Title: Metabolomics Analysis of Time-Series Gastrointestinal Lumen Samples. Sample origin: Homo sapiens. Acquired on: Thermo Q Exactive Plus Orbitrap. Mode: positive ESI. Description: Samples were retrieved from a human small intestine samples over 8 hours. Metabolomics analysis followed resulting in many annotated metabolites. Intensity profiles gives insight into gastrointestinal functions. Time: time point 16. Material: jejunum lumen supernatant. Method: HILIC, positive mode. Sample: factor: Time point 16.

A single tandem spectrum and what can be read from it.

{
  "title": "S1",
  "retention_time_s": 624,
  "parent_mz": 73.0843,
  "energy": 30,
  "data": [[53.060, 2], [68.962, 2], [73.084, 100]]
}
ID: Ion formula C4H10N+; adduct and structure open. What was isolated is the M+1 isotope of that ion.
